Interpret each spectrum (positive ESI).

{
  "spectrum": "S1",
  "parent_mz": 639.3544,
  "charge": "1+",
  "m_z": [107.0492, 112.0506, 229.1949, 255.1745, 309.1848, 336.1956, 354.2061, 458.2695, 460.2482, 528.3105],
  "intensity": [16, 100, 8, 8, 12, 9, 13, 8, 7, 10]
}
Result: By mass alone: 112.0506 C4H6N3O+, 107.0492 C7H7O+. Tentative formulas, best first: C38H47N4O5+ (100% of fragment height). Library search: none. Observed at 6.3 min.

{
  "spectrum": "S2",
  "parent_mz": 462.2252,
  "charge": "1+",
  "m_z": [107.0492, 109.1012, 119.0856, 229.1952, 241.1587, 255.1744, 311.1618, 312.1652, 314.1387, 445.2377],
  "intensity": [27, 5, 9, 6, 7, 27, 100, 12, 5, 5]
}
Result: Tentative formulas, best first: C21H37NO8P+ (96% of fragment height). Under C21H37NO8P+: peaks explained: 314.1387 C18H20NO4+, 311.1618 C13H28O6P+, 255.1744 C18H23O+, 241.1587 C17H21O+, 229.1952 C17H25+, 119.0856 C9H11+, 109.1012 C8H13+, 107.0492 C7H7O+. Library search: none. Observed at 6.3 min.

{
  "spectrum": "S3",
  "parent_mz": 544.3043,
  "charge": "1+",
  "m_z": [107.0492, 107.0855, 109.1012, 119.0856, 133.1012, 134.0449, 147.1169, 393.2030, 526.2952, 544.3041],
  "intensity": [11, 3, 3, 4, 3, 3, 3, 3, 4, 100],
  "label": ["C7H7O+", "C8H11+", "C8H13+", "C9H11+", "", "C4H8NO4+", "", "", "C34H40NO4+ loss of H2O", "C34H42NO5+ (precursor)"]
}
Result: C34H42NO5+; most likely C34H41NO5 as [M+H]+. No structure assigned. Observed at 6.3 min.
Chance of each structure for C34H41NO5 [M+H]+: Phomapyrrolidone C, CC1=CC2(C)C(=C(C)C3C4CC(C)CC(C)C4C4Oc5ccc(cc5)CC5(O)N=C(O)C6(OC56)C(=O)C2C43)C1C: 0.11; other: 0.89

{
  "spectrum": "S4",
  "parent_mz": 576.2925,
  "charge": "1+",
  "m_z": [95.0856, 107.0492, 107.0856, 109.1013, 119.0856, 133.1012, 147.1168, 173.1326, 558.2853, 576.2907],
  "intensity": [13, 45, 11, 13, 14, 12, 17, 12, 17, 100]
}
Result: By mass alone: 173.1326 C13H17+, 119.0856 C9H11+, 109.1013 C8H13+, 107.0856 C8H11+, 107.0492 C7H7O+, 95.0856 C7H11+. No formula scored well. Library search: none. Observed at 6.3 min.

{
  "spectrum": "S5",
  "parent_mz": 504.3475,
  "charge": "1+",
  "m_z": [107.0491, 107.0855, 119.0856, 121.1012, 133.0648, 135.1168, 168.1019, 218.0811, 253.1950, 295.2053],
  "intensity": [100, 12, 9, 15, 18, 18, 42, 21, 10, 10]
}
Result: Tentative formulas, best first: C33H46NO3+ (100% of fragment height). Under C33H46NO3+: assigned ions: 295.2053 C21H27O+, 253.1950 C19H25+, 218.0811 C12H12NO3+, 168.1019 C9H14NO2+, 133.0648 C9H9O+, 119.0856 C9H11+, 107.0855 C8H11+, 107.0491 C7H7O+. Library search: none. Observed at 6.3 min.

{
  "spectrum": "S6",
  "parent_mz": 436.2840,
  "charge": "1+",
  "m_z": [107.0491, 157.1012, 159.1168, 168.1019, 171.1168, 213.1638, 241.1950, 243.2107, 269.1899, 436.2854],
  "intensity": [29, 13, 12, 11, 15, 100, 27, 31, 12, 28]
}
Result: Tentative formulas, best first: C28H38NO3+ (96% of fragment height). Under C28H38NO3+: peaks explained: 269.1899 C19H25O+, 243.2107 C18H27+, 241.1950 C18H25+, 213.1638 C16H21+, 171.1168 C13H15+, 168.1019 C9H14NO2+, 159.1168 C12H15+, 157.1012 C12H13+, 107.0491 C7H7O+. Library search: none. Observed at 6.3 min.

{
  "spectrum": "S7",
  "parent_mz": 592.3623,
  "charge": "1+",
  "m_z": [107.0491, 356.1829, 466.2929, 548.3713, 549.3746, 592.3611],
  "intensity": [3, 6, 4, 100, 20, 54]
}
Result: Neutral losses: CO2 to 548.3713. Tentative formulas, best first: C29H55NO9P+ (83% of fragment height). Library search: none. Observed at 6.3 min.

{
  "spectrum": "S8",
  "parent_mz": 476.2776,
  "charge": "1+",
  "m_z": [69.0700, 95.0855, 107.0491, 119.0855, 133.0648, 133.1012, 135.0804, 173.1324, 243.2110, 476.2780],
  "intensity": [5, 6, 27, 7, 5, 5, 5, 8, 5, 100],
  "label": ["C5H9+", "C7H11+", "C7H7O+", "C9H11+", "C9H9O+", "", "C9H11O+", "C13H17+", "C18H27+", "C28H39NNaO4+ (precursor)"]
}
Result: Ion formula probably C28H39NNaO4+. Another ion of the same compound would help confirm this. Observed at 6.3 min.

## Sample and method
Sample origin: Alternaria
Acquired on: Q Exactive
Material: fungal culture extract
Time: 3 weeks
Method: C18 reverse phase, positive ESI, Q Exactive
Extract: ethyl acetate
Study: Chemical and Genetic Fungal Diversity
Tags: LCMS, ALTERNARIA
